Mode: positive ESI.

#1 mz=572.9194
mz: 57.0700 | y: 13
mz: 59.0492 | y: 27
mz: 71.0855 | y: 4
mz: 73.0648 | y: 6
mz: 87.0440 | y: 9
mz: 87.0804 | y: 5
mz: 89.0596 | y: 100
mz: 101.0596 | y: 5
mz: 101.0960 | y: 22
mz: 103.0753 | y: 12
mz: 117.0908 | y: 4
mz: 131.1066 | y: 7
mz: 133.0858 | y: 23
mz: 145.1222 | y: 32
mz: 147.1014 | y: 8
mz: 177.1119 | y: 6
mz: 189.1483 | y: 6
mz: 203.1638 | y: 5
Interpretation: By mass alone: 89.0596 C4H9O2+, 87.0440 C4H7O2+, 59.0492 C3H7O+, 57.0700 C4H9+. Possible markers: 89.0596 (polyethylene glycol unit). No confident formula. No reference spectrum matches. RT = 19.6 min

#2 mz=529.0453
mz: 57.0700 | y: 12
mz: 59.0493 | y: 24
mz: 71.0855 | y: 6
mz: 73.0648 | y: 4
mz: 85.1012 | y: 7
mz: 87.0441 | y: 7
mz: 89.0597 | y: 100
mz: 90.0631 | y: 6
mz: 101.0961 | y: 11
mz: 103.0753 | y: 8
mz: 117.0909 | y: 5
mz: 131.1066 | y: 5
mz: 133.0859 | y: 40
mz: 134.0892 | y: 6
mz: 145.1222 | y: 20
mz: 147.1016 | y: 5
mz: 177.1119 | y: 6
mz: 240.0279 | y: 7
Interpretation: Candidate ion formulas, none certain: C20H17O17+ (score 0.75, explains 88%). If C20H17O17+: peaks explained: 89.0597 C4H9O2+, 87.0441 C4H7O2+, 59.0493 C3H7O+, 57.0700 C4H9+. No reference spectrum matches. RT = 19.7 min

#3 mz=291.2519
mz: 57.0700 | y: 23 | id: C4H9+
mz: 71.0855 | y: 29 | id: C5H11+
mz: 81.0698 | y: 8 | id: C6H9+
mz: 85.1012 | y: 18 | id: C6H13+
mz: 89.0597 | y: 100
mz: 95.0854 | y: 12 | id: C7H11+
mz: 109.1011 | y: 10 | id: C8H13+
mz: 121.1010 | y: 9 | id: C9H13+
mz: 123.1167 | y: 10 | id: C9H15+
mz: 133.0857 | y: 11
mz: 135.1165 | y: 8 | id: C10H15+
mz: 151.0388 | y: 11
mz: 151.0965 | y: 32 | id: C6H15O4+
mz: 193.0861 | y: 14
mz: 207.0996 | y: 9
mz: 249.1842 | y: 10
mz: 255.2100 | y: 8
mz: 273.2201 | y: 14
Interpretation: [M+H]+ of C16H34O4; a weak lead is 2-[2-(2-decoxyethoxy)ethoxy]ethanol, CCCCCCCCCCOCCOCCOCCO or something close to it. Class: Organooxygen compounds. (p = 0.51). RT = 19.8 min.
Chance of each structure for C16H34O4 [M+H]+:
2-[2-(2-decoxyethoxy)ethoxy]ethanol, CCCCCCCCCCOCCOCCOCCO 43%
other 57%

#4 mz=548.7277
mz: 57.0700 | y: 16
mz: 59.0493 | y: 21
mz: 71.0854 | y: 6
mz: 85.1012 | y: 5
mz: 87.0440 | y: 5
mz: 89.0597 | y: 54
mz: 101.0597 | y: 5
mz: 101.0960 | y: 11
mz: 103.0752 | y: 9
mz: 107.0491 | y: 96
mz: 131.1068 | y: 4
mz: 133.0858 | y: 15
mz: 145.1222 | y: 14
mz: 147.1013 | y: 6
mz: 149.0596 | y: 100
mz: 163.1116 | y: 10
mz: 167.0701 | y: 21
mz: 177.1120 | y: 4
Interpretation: By mass alone: 89.0597 C4H9O2+, 85.1012 C6H13+, 71.0854 C5H11+, 59.0493 C3H7O+, 57.0700 C4H9+. Possible markers: 89.0597 (polyethylene glycol unit). No confident formula. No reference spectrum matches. RT = 19.8 min

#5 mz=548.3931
mz: 57.0700 | y: 15 | id: C4H9+
mz: 59.0492 | y: 17 | id: C3H7O+
mz: 71.0855 | y: 6 | id: C5H11+
mz: 85.1011 | y: 5 | id: C6H13+
mz: 87.0440 | y: 6 | id: C4H7O2+
mz: 89.0596 | y: 51
mz: 101.0960 | y: 11 | id: C6H13O+
mz: 103.0753 | y: 8 | id: C5H11O2+
mz: 107.0490 | y: 96 | id: C7H7O+
mz: 133.0857 | y: 14
mz: 145.1221 | y: 15 | id: C8H17O2+
mz: 147.1016 | y: 6 | id: C7H15O3+
mz: 149.0596 | y: 100 | id: C9H9O2+
mz: 163.1116 | y: 11 | id: C11H15O+
mz: 167.0701 | y: 22 | id: C9H11O3+
mz: 189.1482 | y: 4
mz: 191.1274 | y: 4
mz: 548.3857 | y: 31
Interpretation: Best ion formula, uncertain: C32H54NO6+. (p = 0.57). RT = 19.8 min

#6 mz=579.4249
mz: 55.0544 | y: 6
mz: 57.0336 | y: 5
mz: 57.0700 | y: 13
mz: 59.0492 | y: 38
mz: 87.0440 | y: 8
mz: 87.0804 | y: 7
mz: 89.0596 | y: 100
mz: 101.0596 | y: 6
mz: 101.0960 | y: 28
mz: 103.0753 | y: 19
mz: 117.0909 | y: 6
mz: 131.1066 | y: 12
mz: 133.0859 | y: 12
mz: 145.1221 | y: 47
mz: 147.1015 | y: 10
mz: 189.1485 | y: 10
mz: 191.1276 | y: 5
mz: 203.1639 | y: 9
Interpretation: Candidate ion formulas, none certain: C34H59O7+ (score 0.79, explains 100%). If right, neutral C34H58O7, [M+H]+. If C34H59O7+: fragments: 203.1639 C11H23O3+, 191.1276 C9H19O4+, 189.1485 C10H21O3+, 147.1015 C7H15O3+, 145.1221 C8H17O2+, 131.1066 C7H15O2+, 117.0909 C6H13O2+, 103.0753 C5H11O2+, 101.0960 C6H13O+, 101.0596 C5H9O2+, 87.0804 C5H11O+, 87.0440 C4H7O2+, 59.0492 C3H7O+, 57.0700 C4H9+, 57.0336 C3H5O+, 55.0544 C4H7+. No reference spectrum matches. RT = 19.8 min

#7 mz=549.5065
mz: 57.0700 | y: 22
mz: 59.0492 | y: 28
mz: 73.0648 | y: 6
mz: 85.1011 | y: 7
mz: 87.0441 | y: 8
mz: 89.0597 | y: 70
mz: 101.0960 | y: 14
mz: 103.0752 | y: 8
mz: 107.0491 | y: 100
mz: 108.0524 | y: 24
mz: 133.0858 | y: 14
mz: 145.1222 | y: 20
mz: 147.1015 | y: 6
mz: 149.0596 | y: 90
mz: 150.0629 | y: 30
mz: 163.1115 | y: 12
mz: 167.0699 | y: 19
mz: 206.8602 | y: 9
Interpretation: [M+NH4]+ of C35H62O3; a weak lead is Irganox 1076, CCCCCCCCCCCCCCCCCCOC(=O)CCc1cc(C(C)(C)C)c(O)c(C(C)(C)C)c1 or something close to it. What was isolated is the M+1 isotope of that ion. (p = 0.67). RT = 19.8 min

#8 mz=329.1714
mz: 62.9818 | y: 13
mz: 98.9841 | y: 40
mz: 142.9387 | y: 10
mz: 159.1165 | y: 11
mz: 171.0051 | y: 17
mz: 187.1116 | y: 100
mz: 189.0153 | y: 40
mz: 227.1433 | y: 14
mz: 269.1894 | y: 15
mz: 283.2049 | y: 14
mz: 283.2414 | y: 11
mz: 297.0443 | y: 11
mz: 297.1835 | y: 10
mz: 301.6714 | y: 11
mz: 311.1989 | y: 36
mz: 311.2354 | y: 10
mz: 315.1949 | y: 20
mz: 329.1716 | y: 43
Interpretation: By mass alone: 159.1165 C12H15+. No confident formula. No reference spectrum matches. RT = 19.9 min

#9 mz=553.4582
mz: 57.0700 | y: 10 | id: C4H9+
mz: 59.0492 | y: 30 | id: C3H7O+
mz: 73.0648 | y: 5 | id: C4H9O+
mz: 83.0855 | y: 4 | id: C6H11+
mz: 87.0440 | y: 10 | id: C4H7O2+
mz: 87.0804 | y: 4 | id: C5H11O+
mz: 89.0596 | y: 79
mz: 101.0597 | y: 7 | id: C5H9O2+
mz: 101.0961 | y: 14 | id: C6H13O+
mz: 103.0752 | y: 13 | id: C5H11O2+
mz: 131.1066 | y: 6 | id: C7H15O2+
mz: 133.0858 | y: 18
mz: 145.1221 | y: 22 | id: C8H17O2+
mz: 147.1013 | y: 12 | id: C7H15O3+
mz: 177.1120 | y: 6
mz: 189.1482 | y: 4 | id: C10H21O3+
mz: 191.1277 | y: 6
mz: 553.4589 | y: 100 | id: C35H62NaO3+ precursor
Interpretation: [M+Na]+ of C35H62O3; probably Irganox 1076, CCCCCCCCCCCCCCCCCCOC(=O)CCc1cc(C(C)(C)C)c(O)c(C(C)(C)C)c1 or a near isomer. Class: Fatty Acyls. This ion alone may not settle the call. (p = 0.72). RT = 20.0 min

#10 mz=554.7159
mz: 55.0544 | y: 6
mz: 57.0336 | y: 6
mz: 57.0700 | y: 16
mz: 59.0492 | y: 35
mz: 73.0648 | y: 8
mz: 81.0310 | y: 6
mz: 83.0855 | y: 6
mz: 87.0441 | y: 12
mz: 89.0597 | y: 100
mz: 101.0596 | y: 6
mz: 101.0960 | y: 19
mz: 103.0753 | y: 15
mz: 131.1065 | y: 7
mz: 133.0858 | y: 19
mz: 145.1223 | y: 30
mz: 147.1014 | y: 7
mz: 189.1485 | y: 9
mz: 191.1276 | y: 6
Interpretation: By mass alone: 89.0597 C4H9O2+, 87.0441 C4H7O2+, 83.0855 C6H11+, 59.0492 C3H7O+, 57.0700 C4H9+, 57.0336 C3H5O+, 55.0544 C4H7+. Possible markers: 89.0597 (polyethylene glycol unit). No confident formula. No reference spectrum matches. RT = 20.0 min

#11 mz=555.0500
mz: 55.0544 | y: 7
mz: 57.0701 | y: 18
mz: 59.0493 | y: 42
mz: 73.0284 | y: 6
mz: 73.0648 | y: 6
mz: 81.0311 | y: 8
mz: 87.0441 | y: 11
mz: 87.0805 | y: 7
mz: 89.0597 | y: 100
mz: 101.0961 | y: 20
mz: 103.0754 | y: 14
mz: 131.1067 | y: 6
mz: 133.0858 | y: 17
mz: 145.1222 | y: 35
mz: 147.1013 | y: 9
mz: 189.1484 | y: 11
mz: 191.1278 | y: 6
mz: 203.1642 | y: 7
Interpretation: By mass alone: 131.1067 C7H15O2+, 89.0597 C4H9O2+, 87.0805 C5H11O+, 87.0441 C4H7O2+, 73.0284 C3H5O2+, 59.0493 C3H7O+, 57.0701 C4H9+, 55.0544 C4H7+. Possible markers: 89.0597 (polyethylene glycol unit). Candidate ion formulas, none certain: C20H21NaO15P+ (score 0.09, explains 96%). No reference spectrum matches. RT = 20.0 min

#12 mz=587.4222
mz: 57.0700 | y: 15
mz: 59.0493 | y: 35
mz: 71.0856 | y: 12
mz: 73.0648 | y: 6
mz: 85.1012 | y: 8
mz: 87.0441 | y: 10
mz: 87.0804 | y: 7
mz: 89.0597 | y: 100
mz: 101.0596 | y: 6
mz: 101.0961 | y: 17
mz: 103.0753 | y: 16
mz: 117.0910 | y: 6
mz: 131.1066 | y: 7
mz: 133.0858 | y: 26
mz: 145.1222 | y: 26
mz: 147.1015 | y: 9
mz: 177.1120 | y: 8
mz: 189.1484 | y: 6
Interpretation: By mass alone: 117.0910 C6H13O2+, 89.0597 C4H9O2+, 87.0441 C4H7O2+, 85.1012 C6H13+, 71.0856 C5H11+, 59.0493 C3H7O+, 57.0700 C4H9+. Possible markers: 89.0597 (polyethylene glycol unit). No confident formula. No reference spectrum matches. RT = 20.1 min

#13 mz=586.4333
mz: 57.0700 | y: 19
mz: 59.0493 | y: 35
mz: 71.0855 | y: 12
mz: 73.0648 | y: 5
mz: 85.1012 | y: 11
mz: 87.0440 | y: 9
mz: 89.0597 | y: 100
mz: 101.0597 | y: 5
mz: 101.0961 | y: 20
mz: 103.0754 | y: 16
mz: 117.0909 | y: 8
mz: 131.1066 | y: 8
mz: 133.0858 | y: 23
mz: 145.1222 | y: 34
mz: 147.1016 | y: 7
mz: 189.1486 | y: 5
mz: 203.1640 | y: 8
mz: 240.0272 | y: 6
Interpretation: By mass alone: 147.1016 C7H15O3+, 89.0597 C4H9O2+, 87.0440 C4H7O2+, 85.1012 C6H13+, 71.0855 C5H11+, 59.0493 C3H7O+, 57.0700 C4H9+. Possible markers: 89.0597 (polyethylene glycol unit). Candidate ion formulas, none certain: C32H60NO8+ (score 0.21, explains 100%). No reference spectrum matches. RT = 20.1 min

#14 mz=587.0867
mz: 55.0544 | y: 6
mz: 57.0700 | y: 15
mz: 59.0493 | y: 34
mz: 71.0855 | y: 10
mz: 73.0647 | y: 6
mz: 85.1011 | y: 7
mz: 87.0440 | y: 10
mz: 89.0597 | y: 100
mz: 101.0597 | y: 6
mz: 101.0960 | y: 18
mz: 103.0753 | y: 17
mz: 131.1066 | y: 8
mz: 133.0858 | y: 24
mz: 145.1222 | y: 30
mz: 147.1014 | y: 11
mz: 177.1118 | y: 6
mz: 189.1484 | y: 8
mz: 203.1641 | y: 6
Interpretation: Candidate ion formulas, none certain: C23H23O18+ (score 0.80, explains 100%). If right, neutral C23H22O18, [M+H]+. If C23H23O18+: main product ions: 147.1014 C7H15O3+, 133.0858 C6H13O3+, 131.1066 C7H15O2+, 103.0753 C5H11O2+, 101.0960 C6H13O+, 101.0597 C5H9O2+, 89.0597 C4H9O2+, 87.0440 C4H7O2+, 85.1011 C6H13+, 73.0647 C4H9O+, 71.0855 C5H11+, 59.0493 C3H7O+, 57.0700 C4H9+, 55.0544 C4H7+. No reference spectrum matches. RT = 20.1 min

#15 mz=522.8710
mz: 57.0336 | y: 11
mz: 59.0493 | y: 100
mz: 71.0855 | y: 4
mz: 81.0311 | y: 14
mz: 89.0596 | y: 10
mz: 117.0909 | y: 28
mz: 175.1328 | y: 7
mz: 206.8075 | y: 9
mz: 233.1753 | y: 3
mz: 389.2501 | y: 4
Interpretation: By mass alone: 89.0596 C4H9O2+, 59.0493 C3H7O+, 57.0336 C3H5O+. No confident formula. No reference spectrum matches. RT = 20.1 min

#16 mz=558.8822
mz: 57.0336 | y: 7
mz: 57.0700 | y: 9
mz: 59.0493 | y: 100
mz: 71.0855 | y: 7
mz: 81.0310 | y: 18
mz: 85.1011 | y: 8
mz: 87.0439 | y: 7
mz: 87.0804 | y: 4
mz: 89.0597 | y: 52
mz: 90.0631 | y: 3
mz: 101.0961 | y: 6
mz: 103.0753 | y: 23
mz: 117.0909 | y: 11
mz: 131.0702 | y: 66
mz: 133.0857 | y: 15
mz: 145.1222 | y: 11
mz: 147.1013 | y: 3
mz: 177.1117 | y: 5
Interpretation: By mass alone: 89.0597 C4H9O2+, 87.0439 C4H7O2+, 85.1011 C6H13+, 71.0855 C5H11+, 59.0493 C3H7O+, 57.0700 C4H9+, 57.0336 C3H5O+. Possible markers: 89.0597 (polyethylene glycol unit). No confident formula. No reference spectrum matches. RT = 20.2 min

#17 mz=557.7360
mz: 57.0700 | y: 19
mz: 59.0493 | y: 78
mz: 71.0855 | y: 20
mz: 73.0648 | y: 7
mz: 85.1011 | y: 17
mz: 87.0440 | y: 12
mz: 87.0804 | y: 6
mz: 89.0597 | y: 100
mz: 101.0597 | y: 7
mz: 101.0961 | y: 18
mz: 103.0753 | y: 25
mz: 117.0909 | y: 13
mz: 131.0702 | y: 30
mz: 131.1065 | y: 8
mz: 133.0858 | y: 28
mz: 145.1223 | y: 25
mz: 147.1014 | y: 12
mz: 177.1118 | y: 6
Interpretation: By mass alone: 89.0597 C4H9O2+, 87.0440 C4H7O2+, 85.1011 C6H13+, 71.0855 C5H11+, 59.0493 C3H7O+, 57.0700 C4H9+. Possible markers: 89.0597 (polyethylene glycol unit). No confident formula. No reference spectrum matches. RT = 20.2 min

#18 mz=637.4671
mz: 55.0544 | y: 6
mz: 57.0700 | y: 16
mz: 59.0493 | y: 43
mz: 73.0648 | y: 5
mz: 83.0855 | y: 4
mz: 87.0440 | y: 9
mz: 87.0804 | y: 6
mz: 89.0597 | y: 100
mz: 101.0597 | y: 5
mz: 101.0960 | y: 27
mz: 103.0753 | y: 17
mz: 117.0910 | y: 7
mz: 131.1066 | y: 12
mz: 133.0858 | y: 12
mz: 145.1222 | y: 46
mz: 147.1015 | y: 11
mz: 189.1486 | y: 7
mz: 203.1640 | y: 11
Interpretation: Candidate ion formulas, none certain: C37H65O8+ (score 0.77, explains 100%). If right, neutral C37H64O8, [M+H]+. If C37H65O8+: fragments: 203.1640 C11H23O3+, 189.1486 C10H21O3+, 147.1015 C7H15O3+, 145.1222 C8H17O2+, 131.1066 C7H15O2+, 117.0910 C6H13O2+, 103.0753 C5H11O2+, 101.0960 C6H13O+, 101.0597 C5H9O2+, 87.0804 C5H11O+, 87.0440 C4H7O2+, 83.0855 C6H11+, 73.0648 C4H9O+, 59.0493 C3H7O+, 57.0700 C4H9+, 55.0544 C4H7+. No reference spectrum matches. RT = 20.2 min

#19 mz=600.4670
mz: 57.0700 | y: 41 | id: C4H9+
mz: 59.0493 | y: 26 | id: C3H7O+
mz: 71.0855 | y: 67 | id: C5H11+
mz: 73.0647 | y: 11 | id: C4H9O+
mz: 83.0855 | y: 4 | id: C6H11+
mz: 85.1012 | y: 53 | id: C6H13+
mz: 87.0440 | y: 11 | id: C4H7O2+
mz: 87.0804 | y: 5 | id: C5H11O+
mz: 89.0597 | y: 100 | id: C4H9O2+
mz: 99.1168 | y: 8 | id: C7H15+
mz: 103.0753 | y: 16 | id: C5H11O2+
mz: 117.0909 | y: 12 | id: C6H13O2+
mz: 131.1069 | y: 5 | id: C7H15O2+
mz: 133.0858 | y: 38 | id: C6H13O3+
mz: 145.1222 | y: 7 | id: C8H17O2+
mz: 147.1017 | y: 5 | id: C7H15O3+
mz: 177.1119 | y: 10 | id: C8H17O4+
mz: 229.2161 | y: 5 | id: C14H29O2+
Interpretation: [M+NH4]+ of C30H62O10; a weak lead is CCCCCCCCCCOCC(C)OCC(C)OCCOCCOCCOCCOCCOCCOCCO or something close to it. Class: Organooxygen compounds. (p = 0.64). RT = 20.2 min.
Chance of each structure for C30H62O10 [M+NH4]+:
CCCCCCCCCCOCC(C)OCC(C)OCCOCCOCCOCCOCCOCCOCCO 64%
Polidocanol, CCCCCCCCCCCCOCCOCCOCCOCCOCCOCCOCCOCCOCCO 7%
other 29%

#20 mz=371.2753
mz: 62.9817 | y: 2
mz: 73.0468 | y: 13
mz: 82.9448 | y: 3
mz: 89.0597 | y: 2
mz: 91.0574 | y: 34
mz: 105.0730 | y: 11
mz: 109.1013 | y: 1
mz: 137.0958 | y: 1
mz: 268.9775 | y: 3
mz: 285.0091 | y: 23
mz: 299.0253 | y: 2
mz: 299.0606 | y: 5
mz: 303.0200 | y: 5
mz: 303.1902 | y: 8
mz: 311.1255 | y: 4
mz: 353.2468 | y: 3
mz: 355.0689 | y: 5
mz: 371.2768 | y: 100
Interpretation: Reads as siloxane background ion. (p = 0.95). RT = 20.2 min

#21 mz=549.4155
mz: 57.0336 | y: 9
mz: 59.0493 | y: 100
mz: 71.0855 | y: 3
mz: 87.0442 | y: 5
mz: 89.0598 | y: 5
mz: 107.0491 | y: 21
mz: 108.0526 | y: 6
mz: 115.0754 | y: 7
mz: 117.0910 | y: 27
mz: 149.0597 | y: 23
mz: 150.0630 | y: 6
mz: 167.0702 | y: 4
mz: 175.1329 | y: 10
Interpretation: Candidate ion formulas, none certain: C33H57O6+ (score 0.72, explains 89%). If C33H57O6+: assigned ions: 175.1329 C9H19O3+, 167.0702 C9H11O3+, 149.0597 C9H9O2+, 117.0910 C6H13O2+, 115.0754 C6H11O2+, 107.0491 C7H7O+, 87.0442 C4H7O2+, 59.0493 C3H7O+, 57.0336 C3H5O+. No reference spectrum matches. RT = 20.2 min

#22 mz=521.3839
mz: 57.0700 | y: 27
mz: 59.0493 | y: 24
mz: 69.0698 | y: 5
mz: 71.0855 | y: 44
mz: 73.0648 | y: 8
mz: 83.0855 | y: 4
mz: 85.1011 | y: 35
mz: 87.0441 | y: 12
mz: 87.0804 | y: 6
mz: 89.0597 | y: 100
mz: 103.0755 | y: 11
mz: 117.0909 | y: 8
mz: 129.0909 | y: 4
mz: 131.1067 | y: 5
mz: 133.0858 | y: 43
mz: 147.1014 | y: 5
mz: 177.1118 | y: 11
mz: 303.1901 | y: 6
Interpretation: By mass alone: 103.0755 C5H11O2+, 89.0597 C4H9O2+, 87.0441 C4H7O2+, 85.1011 C6H13+, 73.0648 C4H9O+, 71.0855 C5H11+, 59.0493 C3H7O+, 57.0700 C4H9+. Possible markers: 89.0597 (polyethylene glycol unit). No confident formula. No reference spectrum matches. RT = 20.3 min

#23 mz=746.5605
mz: 57.0700 | y: 44 | id: C4H9+
mz: 59.0493 | y: 25 | id: C3H7O+
mz: 69.0699 | y: 5 | id: C5H9+
mz: 71.0855 | y: 76 | id: C5H11+
mz: 73.0647 | y: 12 | id: C4H9O+
mz: 83.0854 | y: 6 | id: C6H11+
mz: 85.1011 | y: 64 | id: C6H13+
mz: 87.0440 | y: 14 | id: C4H7O2+
mz: 87.0804 | y: 10 | id: C5H11O+
mz: 89.0597 | y: 100 | id: C4H9O2+
mz: 99.1167 | y: 7 | id: C7H15+
mz: 103.0753 | y: 18 | id: C5H11O2+
mz: 117.0909 | y: 11 | id: C6H13O2+
mz: 131.1066 | y: 5 | id: C7H15O2+
mz: 133.0858 | y: 31 | id: C6H13O3+
mz: 141.1637 | y: 6 | id: C10H21+
mz: 147.1014 | y: 5 | id: C7H15O3+
mz: 177.1121 | y: 9 | id: C8H17O4+
Interpretation: C37H80NO13+; most likely C37H76O13 as [M+NH4]+. No structure assigned. (p = 0.81). RT = 20.3 min.
Chance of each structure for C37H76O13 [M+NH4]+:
CCCCCCCCCCOCC(C)OCC(C)OCC(C)OCCOCCOCCOCCOCCOCCOCCOCCOCCO (in silico) 18%
other 82%

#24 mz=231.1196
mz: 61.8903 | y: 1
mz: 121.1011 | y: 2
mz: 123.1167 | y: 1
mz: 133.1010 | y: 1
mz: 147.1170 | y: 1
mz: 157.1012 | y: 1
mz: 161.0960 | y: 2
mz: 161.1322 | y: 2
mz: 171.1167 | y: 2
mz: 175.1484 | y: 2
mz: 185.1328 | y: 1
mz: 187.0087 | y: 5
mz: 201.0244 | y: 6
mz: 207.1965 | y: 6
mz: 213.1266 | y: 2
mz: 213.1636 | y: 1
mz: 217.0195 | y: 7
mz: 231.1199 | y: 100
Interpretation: By mass alone: 171.1167 C13H15+, 157.1012 C12H13+, 147.1170 C11H15+, 133.1010 C10H13+, 121.1011 C9H13+. No confident formula. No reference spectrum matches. RT = 20.3 min

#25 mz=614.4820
mz: 57.0700 | y: 45 | id: C4H9+
mz: 59.0492 | y: 51 | id: C3H7O+
mz: 71.0855 | y: 70 | id: C5H11+
mz: 73.0648 | y: 7 | id: C4H9O+
mz: 83.0854 | y: 6 | id: C6H11+
mz: 85.1011 | y: 59 | id: C6H13+
mz: 87.0440 | y: 10 | id: C4H7O2+
mz: 87.0804 | y: 8 | id: C5H11O+
mz: 89.0597 | y: 100 | id: C4H9O2+
mz: 99.1167 | y: 8 | id: C7H15+
mz: 103.0753 | y: 18 | id: C5H11O2+
mz: 117.0909 | y: 13 | id: C6H13O2+
mz: 131.0702 | y: 19 | id: C6H11O3+
mz: 131.1065 | y: 7 | id: C7H15O2+
mz: 133.0858 | y: 35 | id: C6H13O3+
mz: 141.1636 | y: 7 | id: C10H21+
mz: 147.1014 | y: 5 | id: C7H15O3+
mz: 177.1118 | y: 8 | id: C8H17O4+
Interpretation: [M+NH4]+ of C31H64O10; a weak lead is CCCCCCCCCCOCC(C)OCC(C)OCC(C)OCCOCCOCCOCCOCCOCCO or something close to it. Class: Organooxygen compounds. (p = 0.59). RT = 20.4 min.
Chance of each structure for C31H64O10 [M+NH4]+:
CCCCCCCCCCOCC(C)OCC(C)OCC(C)OCCOCCOCCOCCOCCOCCO 59%
CCCCCCCCCCCCCOCCOCCOCCOCCOCCOCCOCCOCCOCCO 6%
other 35%

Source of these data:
Instrument: Q Exactive HF
Extract: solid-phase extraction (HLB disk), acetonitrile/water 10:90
Material: river surface water
Setting: river, Luxembourg monitoring
Method: LC-HRMS Q Exactive HF, positive mode
Study: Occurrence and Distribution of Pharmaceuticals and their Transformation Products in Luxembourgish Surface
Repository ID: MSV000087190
